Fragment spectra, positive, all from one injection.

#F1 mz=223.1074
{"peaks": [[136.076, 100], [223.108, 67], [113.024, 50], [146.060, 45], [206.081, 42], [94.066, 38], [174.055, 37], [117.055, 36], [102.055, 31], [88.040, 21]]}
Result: Neutral losses: NH3 to 206.081, C5H7NO3 to 94.066. Fragments with one fitting formula: 146.060 C9H8NO+, 136.076 C8H10NO+, 117.055 C5H9O3+, 113.024 C5H5O3+, 102.055 C4H8NO2+, 94.066 C6H8N+, 88.040 C3H6NO2+. Commonly read as 136.076 (tyrosine immonium), though other structures fit. No confident formula. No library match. Elutes at 2.4 min.

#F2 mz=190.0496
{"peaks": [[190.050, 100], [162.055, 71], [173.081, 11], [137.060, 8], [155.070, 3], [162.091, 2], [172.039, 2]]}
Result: Tentatively Kynurenic acid, O=C(O)c1cc(=O)c2ccccc2[nH]1 (C10H7NO3, [M+H]+). Confidence 0.63. Elutes at 2.5 min.
Peak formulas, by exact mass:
162.055 C9H8NO2+
190.050 C10H8NO3+ precursor
Ranked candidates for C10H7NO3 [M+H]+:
Kynurenic acid, O=C(O)c1cc(=O)c2ccccc2[nH]1 0.63
8-hydroxy-2-quinolinecarboxylic acid, O=C(O)c1ccc2cccc(O)c2n1 0.06
other 0.31

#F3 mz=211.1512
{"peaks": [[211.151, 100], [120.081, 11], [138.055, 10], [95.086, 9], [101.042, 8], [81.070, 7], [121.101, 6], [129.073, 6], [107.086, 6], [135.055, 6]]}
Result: Fragments with one fitting formula: 121.101 C9H13+, 107.086 C8H11+, 95.086 C7H11+, 81.070 C6H9+. No confident formula. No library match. Elutes at 2.5 min.

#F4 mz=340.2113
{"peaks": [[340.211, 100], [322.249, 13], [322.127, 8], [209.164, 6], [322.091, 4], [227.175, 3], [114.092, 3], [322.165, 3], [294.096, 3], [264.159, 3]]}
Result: Fragments with one fitting formula: 114.092 C6H12NO+. No confident formula. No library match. Elutes at 2.6 min.

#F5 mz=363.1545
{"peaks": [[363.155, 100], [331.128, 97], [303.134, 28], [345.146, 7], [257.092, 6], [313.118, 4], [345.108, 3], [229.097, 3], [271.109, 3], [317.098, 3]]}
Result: Likely formula C18H22N2O6 ([M+H]+, ion C18H23N2O6+). Elutes at 2.6 min.

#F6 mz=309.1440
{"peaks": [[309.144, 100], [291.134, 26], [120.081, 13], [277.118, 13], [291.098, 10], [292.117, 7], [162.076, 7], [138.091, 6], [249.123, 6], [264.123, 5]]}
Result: Likely formula C15H20N2O5 ([M+H]+, ion C15H21N2O5+). Class: Carboxylic acids and derivatives. Confidence 0.90. Elutes at 2.7 min.
Peak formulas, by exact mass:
120.081 C8H10N+
138.091 C8H12NO+
162.076 C6H12NO4+
249.123 C13H17N2O3+
264.123 C14H18NO4+
291.134 C15H19N2O4+
309.144 C15H21N2O5+ precursor

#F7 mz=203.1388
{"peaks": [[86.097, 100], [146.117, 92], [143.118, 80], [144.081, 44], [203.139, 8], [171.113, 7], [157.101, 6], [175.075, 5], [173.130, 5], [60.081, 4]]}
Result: Tentatively methyl (2S)-2-[(2-aminoacetyl)amino]-4-methylpentanoate, COC(=O)C(CC(C)C)NC(=O)CN or a related isomer (C9H18N2O3, [M+H]+). Confidence 0.63. Elutes at 2.7 min.
Peak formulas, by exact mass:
86.097 C5H12N+
143.118 C7H15N2O+
146.117 C7H16NO2+
171.113 C8H15N2O2+
203.139 C9H19N2O3+ precursor
Ranked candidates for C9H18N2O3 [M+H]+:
methyl (2S)-2-[(2-aminoacetyl)amino]-4-methylpentanoate, COC(=O)C(CC(C)C)NC(=O)CN 0.63
methyl (2S,3S)-2-[(2-aminoacetyl)amino]-3-methylpentanoate, CCC(C)C(NC(=O)CN)C(=O)OC 0.03
other 0.34

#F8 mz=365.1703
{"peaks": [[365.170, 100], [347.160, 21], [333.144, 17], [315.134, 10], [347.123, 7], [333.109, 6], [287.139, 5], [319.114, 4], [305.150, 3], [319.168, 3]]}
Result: Composition C18H25N2O6+; not identified further. Elutes at 2.9 min.

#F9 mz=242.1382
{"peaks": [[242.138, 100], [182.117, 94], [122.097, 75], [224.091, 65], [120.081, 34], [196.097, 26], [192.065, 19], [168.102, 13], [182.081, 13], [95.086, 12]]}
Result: Tentatively C=C(C)C1CNC(C(=O)OC)C1CC(=O)OC (C12H19NO4, [M+H]+). Class: Carboxylic acids and derivatives. Confidence 0.55. Elutes at 2.9 min.
Peak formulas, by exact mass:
95.086 C7H11+
120.081 C8H10N+
122.097 C8H12N+
168.102 C9H14NO2+
182.081 C9H12NO3+
182.117 C10H16NO2+
196.097 C10H14NO3+
242.138 C12H20NO4+ precursor
Ranked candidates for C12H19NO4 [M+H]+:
C=C(C)C1CNC(C(=O)OC)C1CC(=O)OC 0.55
other 0.45

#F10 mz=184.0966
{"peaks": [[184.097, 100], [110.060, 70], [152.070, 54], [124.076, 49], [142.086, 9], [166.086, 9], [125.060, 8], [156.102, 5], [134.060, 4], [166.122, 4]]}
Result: Likely formula C9H13NO3 ([M+H]+, ion C9H14NO3+). Confidence 0.81. Elutes at 3.0 min.
Peak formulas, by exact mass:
110.060 C6H8NO+
124.076 C7H10NO+
125.060 C7H9O2+
134.060 C8H8NO+
142.086 C7H12NO2+
152.070 C8H10NO2+
156.102 C8H14NO2+
166.086 C9H12NO2+
184.097 C9H14NO3+ precursor

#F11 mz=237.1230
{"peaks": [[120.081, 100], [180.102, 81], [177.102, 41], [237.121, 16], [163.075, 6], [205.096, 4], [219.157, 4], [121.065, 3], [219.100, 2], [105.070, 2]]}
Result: [M+H]+ of C12H16N2O3; probably methyl (2S)-2-[(2-aminoacetyl)amino]-3-phenylpropanoate, COC(=O)C(Cc1ccccc1)NC(=O)CN or a near isomer. Class: Carboxylic acids and derivatives. Confidence 0.74. Elutes at 3.0 min.
Peak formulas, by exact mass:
120.081 C8H10N+
163.075 C10H11O2+
177.102 C10H13N2O+
180.102 C10H14NO2+
237.121 C12H17N2O3+ precursor
Ranked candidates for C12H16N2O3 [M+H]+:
methyl (2S)-2-[(2-aminoacetyl)amino]-3-phenylpropanoate, COC(=O)C(Cc1ccccc1)NC(=O)CN 0.74
other 0.26

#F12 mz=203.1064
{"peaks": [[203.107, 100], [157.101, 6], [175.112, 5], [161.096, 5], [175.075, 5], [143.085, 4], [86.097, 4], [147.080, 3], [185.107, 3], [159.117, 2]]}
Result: Neutral losses: CO to 175.112, C2H4 to 175.075, C2H2O to 161.096, CH2O2 to 157.101. Fragments with one fitting formula: 147.080 C10H11O+, 143.085 C11H11+, 86.097 C5H12N+. Commonly read as 86.097 (leucine or isoleucine immonium), though other structures fit. No confident formula. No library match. Elutes at 3.0 min.

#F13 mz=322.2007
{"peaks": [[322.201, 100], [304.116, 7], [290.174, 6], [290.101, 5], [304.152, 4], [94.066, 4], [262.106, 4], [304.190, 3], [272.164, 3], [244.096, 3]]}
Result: Best ion formula, uncertain: C18H28NO4+. Elutes at 3.1 min.

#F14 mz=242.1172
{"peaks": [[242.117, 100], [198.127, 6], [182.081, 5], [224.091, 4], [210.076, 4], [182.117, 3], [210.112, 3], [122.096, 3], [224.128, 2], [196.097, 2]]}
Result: Best ion formula, uncertain: C15H16NO2+. A better scan would help confirm this. Elutes at 3.1 min.

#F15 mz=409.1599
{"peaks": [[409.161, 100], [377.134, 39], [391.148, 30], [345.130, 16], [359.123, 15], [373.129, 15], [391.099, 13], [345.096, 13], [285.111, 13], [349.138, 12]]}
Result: No confident formula. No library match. Elutes at 3.1 min.

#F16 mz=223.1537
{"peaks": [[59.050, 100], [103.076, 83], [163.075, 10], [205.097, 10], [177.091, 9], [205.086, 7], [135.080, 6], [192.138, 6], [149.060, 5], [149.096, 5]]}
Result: Tentatively Tetraglyme, COCCOCCOCCOCCOC (C10H22O5, [M+H]+). Class: Organooxygen compounds. Confidence 0.63. Elutes at 3.1 min.
Peak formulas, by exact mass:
59.050 C3H7O+
103.076 C5H11O2+
135.080 C9H11O+
Ranked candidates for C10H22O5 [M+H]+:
Tetraglyme, COCCOCCOCCOCCOC 0.63
other 0.37

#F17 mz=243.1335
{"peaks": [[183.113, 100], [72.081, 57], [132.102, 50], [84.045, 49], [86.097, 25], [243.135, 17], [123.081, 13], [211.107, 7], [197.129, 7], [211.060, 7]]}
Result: Likely formula C11H18N2O4 ([M+H]+, ion C11H19N2O4+). Class: Carboxylic acids and derivatives. Confidence 0.71. Elutes at 3.2 min.
Peak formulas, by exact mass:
72.081 C4H10N+
84.045 C4H6NO+
86.097 C5H12N+
123.081 C8H11O+
132.102 C6H14NO2+
183.113 C9H15N2O2+
197.129 C10H17N2O2+
211.107 C10H15N2O3+
243.135 C11H19N2O4+ precursor

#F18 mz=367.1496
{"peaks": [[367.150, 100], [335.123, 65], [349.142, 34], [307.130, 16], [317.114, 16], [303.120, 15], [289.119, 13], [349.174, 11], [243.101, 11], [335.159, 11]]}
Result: Best ion formula, uncertain: C17H23N2O7+. Another ion of the same compound would help confirm this. Elutes at 3.2 min.

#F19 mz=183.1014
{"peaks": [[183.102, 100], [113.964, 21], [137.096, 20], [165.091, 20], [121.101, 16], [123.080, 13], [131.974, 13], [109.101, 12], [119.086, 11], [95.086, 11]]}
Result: Neutral losses: H2O to 165.091, CH2O2 to 137.096, C2H4O2 to 123.080, C2H2O3 to 109.101. Fragments with one fitting formula: 137.096 C9H13O+, 123.080 C8H11O+, 121.101 C9H13+, 119.086 C9H11+, 109.101 C8H13+, 95.086 C7H11+. No confident formula. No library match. Elutes at 3.2 min.

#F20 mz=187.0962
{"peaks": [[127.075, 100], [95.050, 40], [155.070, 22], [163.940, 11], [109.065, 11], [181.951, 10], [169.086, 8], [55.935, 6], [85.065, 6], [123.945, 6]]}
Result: Likely formula C9H14O4 ([M+H]+, ion C9H15O4+). Confidence 0.84. Elutes at 3.2 min.
Peak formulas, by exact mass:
85.065 C5H9O+
95.050 C6H7O+
109.065 C7H9O+
127.075 C7H11O2+
155.070 C8H11O3+
169.086 C9H13O3+

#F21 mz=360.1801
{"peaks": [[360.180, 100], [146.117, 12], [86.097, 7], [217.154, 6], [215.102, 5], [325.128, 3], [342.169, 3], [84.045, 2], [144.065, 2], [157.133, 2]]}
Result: Best ion formula, uncertain: C20H26NO5+. Confidence 0.58. Elutes at 3.3 min.
Peak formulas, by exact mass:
84.045 C4H6NO+
86.097 C5H12N+
144.065 C6H10NO3+
146.117 C7H16NO2+
360.180 C20H26NO5+ precursor

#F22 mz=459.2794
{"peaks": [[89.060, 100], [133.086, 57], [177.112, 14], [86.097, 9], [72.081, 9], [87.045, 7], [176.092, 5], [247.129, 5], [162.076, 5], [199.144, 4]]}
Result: [M+H]+ of C20H42O11, probably decaethylene glycol, OCCOCCOCCOCCOCCOCCOCCOCCOCCOCCO. Class: Organooxygen compounds. Confidence 0.87. Elutes at 3.3 min.
Peak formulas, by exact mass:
87.045 C4H7O2+
89.060 C4H9O2+ from *CCOCCO
133.086 C6H13O3+ from *CCOCCOCCO
177.112 C8H17O4+ from *CCOCCOCCOCCO
Ranked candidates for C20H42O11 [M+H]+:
decaethylene glycol, OCCOCCOCCOCCOCCOCCOCCOCCOCCOCCO 0.87
other 0.13

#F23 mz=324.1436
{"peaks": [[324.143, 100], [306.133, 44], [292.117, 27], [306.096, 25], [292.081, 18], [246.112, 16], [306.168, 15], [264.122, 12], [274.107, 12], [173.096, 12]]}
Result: No confident formula. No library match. Elutes at 3.3 min.

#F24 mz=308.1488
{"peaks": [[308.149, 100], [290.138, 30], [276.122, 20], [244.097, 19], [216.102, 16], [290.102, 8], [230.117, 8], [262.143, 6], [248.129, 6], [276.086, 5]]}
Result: Composition C16H22NO5+; not identified further. Elutes at 3.4 min.

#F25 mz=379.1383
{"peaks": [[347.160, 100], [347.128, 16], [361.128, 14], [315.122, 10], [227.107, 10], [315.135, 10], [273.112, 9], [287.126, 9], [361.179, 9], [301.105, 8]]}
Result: Likely formula C19H22O8 ([M+H]+, ion C19H23O8+). Elutes at 3.4 min.

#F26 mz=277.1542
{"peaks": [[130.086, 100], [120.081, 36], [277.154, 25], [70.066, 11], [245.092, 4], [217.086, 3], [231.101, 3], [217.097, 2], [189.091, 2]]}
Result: Likely formula C15H20N2O3 ([M+H]+, ion C15H21N2O3+). Class: Carboxylic acids and derivatives. Confidence 0.84. Elutes at 3.5 min.
Peak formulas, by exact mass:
70.066 C4H8N+
120.081 C8H10N+
130.086 C6H12NO2+
277.154 C15H21N2O3+ precursor

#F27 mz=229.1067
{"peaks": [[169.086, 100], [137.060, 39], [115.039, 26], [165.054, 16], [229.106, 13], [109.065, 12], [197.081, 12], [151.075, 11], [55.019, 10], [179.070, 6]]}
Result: Likely formula C11H16O5 ([M+H]+, ion C11H17O5+). Confidence 0.90. Elutes at 3.5 min.
Peak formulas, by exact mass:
55.019 C3H3O+
109.065 C7H9O+
115.039 C5H7O3+
137.060 C8H9O2+
151.075 C9H11O2+
165.054 C9H9O3+
169.086 C9H13O3+
179.070 C10H11O3+
197.081 C10H13O4+
229.106 C11H17O5+ precursor

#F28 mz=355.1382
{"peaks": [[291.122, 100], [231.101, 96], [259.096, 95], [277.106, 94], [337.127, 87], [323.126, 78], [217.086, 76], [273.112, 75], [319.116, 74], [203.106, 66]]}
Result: Likely formula C17H22O8 ([M+H]+, ion C17H23O8+). Confidence 0.94. Elutes at 3.5 min.
Peak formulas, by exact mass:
203.106 C13H15O2+
217.086 C13H13O3+
231.101 C14H15O3+
259.096 C15H15O4+
273.112 C16H17O4+

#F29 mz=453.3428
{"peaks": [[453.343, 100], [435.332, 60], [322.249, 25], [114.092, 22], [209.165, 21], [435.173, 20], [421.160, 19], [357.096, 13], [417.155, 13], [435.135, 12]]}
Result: Composition C24H45N4O4+; not identified further. A better scan would help confirm this. Elutes at 3.6 min.

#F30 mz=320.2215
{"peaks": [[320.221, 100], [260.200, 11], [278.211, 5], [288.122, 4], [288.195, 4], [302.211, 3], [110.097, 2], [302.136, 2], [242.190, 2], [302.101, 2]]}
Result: Composition C19H30NO3+; not identified further. Elutes at 3.6 min.

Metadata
Source given for the study: environmental samples
Acquired on: QExactive+
Study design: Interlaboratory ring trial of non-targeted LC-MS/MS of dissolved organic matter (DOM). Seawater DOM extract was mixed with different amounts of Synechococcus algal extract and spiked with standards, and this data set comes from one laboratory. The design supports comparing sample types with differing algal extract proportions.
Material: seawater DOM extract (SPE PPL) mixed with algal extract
Treatment: DOM plus medium algal extract (15 ug)
Title: DOM LCMS Interlab Ring Trial - Lab 9
